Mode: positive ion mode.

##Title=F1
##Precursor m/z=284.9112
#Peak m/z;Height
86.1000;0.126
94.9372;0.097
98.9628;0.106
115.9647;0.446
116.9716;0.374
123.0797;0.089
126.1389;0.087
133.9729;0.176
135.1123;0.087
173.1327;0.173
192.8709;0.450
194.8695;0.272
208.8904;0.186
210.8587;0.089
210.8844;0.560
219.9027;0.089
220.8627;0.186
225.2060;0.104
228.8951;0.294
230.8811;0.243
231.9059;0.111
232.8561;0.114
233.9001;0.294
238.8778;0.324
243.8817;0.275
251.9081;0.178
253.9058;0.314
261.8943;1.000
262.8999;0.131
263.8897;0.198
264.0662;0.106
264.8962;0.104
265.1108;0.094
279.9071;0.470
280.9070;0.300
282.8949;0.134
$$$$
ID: Reads as inorganic or metal-containing ion. Confidence 0.65. RT 589 s.

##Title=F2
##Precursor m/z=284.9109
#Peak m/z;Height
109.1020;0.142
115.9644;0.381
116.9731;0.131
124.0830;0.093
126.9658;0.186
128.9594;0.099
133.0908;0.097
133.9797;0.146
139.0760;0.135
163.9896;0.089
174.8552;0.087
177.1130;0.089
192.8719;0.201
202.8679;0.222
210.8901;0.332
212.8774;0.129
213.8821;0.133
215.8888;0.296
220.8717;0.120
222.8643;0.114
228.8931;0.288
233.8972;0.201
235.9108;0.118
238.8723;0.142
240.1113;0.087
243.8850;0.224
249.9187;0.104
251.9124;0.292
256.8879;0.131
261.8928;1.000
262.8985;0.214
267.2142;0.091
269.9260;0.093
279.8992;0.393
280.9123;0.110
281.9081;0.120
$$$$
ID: Reads as inorganic or metal-containing ion. Confidence 0.65. RT 590 s.

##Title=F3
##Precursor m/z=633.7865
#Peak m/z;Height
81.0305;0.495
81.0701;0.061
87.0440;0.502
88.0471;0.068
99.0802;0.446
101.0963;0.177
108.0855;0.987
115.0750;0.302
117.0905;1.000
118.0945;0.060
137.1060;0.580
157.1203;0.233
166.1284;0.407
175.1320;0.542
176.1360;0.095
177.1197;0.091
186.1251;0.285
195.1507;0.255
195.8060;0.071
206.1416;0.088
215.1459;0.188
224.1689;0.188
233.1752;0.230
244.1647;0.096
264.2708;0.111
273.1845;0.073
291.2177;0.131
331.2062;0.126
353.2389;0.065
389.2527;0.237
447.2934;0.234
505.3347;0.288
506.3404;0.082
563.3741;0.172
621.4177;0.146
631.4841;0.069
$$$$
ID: By mass alone: 117.0905 C6H13O2+, 115.0750 C6H11O2+, 101.0963 C6H13O+, 99.0802 C6H11O+, 87.0440 C4H7O2+, 81.0701 C6H9+. No confident formula. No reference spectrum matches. RT 592 s.

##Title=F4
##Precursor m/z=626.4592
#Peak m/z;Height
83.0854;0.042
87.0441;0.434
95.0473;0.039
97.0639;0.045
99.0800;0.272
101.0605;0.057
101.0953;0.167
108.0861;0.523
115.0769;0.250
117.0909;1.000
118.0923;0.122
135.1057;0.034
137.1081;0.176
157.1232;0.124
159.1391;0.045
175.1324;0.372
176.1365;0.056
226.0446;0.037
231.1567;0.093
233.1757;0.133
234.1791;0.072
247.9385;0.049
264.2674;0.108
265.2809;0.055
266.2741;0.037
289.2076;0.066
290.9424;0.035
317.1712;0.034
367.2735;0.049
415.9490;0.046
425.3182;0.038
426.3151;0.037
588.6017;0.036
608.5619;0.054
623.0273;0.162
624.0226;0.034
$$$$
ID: By mass alone: 117.0909 C6H13O2+, 99.0800 C6H11O+, 87.0441 C4H7O2+. No confident formula. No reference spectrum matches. RT 594 s.

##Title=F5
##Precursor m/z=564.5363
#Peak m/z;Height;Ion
79.0551;0.064;C6H7+
81.0690;0.107;C6H9+
82.0634;0.036;
83.0838;0.059;
85.1013;0.040;C6H13+
93.0692;0.038;
95.0854;0.105;C7H11+
97.1011;0.069;C7H13+
109.1028;0.070;
111.1167;0.062;C8H15+
115.0772;0.051;
119.0862;0.050;C9H11+
121.0994;0.056;
123.1145;0.050;
133.1006;0.036;
163.1470;0.039;
175.1473;0.045;C13H19+
223.0901;0.034;
245.2306;0.040;
247.2450;0.071;
252.2694;0.104;
262.2553;0.228;
264.2686;1.000;C18H34N+
265.2627;0.174;
282.2848;0.059;
283.2717;0.069;
310.3145;0.077;
516.5146;0.038;
519.3306;0.037;
528.5250;0.045;
529.4989;0.068;
546.5277;0.283;
547.5309;0.087;
548.5343;0.036;
561.4018;0.038;
562.5282;0.037;
$$$$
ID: C36H70NO3+; most likely C36H69NO3 as [M+H]+. No structure assigned. Confidence 0.74. RT 596 s.

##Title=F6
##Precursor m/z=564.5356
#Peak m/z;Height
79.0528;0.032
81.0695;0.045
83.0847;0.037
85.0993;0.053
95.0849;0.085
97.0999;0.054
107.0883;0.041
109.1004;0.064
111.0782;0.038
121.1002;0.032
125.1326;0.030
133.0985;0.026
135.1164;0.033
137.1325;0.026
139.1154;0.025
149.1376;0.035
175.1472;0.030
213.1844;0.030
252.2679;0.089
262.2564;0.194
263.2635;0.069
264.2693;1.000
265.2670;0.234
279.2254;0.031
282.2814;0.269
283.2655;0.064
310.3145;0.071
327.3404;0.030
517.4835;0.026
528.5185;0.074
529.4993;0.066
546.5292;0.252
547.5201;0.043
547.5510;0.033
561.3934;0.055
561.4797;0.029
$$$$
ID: Composition C36H70NO3+; not identified further. RT 597 s.

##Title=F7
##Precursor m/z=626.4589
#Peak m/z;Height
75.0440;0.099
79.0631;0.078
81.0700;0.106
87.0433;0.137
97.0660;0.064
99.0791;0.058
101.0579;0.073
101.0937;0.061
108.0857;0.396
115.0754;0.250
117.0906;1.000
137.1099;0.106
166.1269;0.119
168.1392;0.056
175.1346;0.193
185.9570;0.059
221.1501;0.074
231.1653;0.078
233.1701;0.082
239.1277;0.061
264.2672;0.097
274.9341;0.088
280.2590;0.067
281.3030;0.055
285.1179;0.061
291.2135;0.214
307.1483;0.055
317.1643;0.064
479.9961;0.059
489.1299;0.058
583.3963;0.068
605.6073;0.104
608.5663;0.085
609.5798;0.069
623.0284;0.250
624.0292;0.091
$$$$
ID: By mass alone: 117.0906 C6H13O2+, 115.0754 C6H11O2+, 81.0700 C6H9+, 75.0440 C3H7O2+. No confident formula. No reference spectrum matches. RT 597 s.

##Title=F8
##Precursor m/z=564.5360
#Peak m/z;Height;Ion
81.0686;0.035;
83.0850;0.088;C6H11+
95.0858;0.106;C7H11+
107.0879;0.033;
109.1003;0.067;C8H13+
111.0795;0.079;C7H11O+
113.0937;0.038;
123.0431;0.032;
125.0935;0.038;
135.1171;0.070;C10H15+
137.1320;0.053;C10H17+
149.1352;0.058;
167.1457;0.035;
201.1707;0.028;
209.1965;0.027;
247.2423;0.073;C18H31+
250.2532;0.044;C17H32N+
252.2698;0.114;
262.2524;0.205;C18H32N+
263.2562;0.076;
264.2681;1.000;C18H34N+
265.2670;0.222;
281.2959;0.034;
282.2813;0.147;
283.2632;0.046;C18H35O2+
285.2737;0.032;
299.3140;0.028;
308.2956;0.055;
310.3140;0.075;
528.5170;0.036;
529.5263;0.053;
546.5249;0.315;C36H68NO2+ (H2O lost)
547.5201;0.141;
548.6147;0.033;
561.4899;0.032;
562.4709;0.033;
$$$$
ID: Tentatively the lipid Cer 36:2;O2 (C36H69NO3, [M+H]+). Confidence 0.91. RT 599 s.

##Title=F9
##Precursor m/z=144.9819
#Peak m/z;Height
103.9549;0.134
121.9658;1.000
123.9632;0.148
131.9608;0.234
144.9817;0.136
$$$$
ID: Reads as inorganic or metal-containing ion. Confidence 0.80. RT 599 s.

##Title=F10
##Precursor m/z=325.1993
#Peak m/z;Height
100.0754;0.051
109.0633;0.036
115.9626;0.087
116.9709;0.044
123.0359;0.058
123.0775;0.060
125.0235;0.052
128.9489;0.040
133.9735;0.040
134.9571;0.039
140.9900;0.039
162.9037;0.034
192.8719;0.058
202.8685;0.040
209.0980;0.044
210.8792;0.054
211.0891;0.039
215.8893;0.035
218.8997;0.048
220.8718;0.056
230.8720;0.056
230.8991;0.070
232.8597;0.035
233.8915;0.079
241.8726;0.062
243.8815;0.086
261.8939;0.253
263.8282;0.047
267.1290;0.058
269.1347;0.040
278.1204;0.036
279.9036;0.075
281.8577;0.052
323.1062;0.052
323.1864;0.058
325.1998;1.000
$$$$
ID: By mass alone: 125.0235 C6H5O3+, 100.0754 C5H10NO+. No confident formula. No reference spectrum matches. RT 600 s.

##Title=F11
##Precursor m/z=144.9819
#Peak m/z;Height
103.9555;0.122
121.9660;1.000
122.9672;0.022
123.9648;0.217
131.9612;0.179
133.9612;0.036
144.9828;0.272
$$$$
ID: Reads as inorganic or metal-containing ion. Confidence 0.80. RT 600 s.

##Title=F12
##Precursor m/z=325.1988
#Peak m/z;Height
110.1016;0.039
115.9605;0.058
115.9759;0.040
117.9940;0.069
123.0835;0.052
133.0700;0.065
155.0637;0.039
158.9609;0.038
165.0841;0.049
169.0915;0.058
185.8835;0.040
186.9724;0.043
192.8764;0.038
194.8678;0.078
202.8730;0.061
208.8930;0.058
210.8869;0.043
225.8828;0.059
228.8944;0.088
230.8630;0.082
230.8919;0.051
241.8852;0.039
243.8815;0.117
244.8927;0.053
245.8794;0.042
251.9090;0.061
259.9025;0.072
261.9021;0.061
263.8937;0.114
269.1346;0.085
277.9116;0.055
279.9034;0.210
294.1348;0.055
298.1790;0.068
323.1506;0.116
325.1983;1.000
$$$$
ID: Neutral losses: C4H8 to 269.1346. No confident formula. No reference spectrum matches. RT 600 s.

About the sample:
Organism: Homo sapiens
Instrument: maXis
Study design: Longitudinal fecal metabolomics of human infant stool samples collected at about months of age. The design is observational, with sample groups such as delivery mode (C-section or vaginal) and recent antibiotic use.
Sample metadata: extract: 90% EtOH; treatment: antibiotic use within <6 months; material: stool; clinical group: vaginal birth
Dataset: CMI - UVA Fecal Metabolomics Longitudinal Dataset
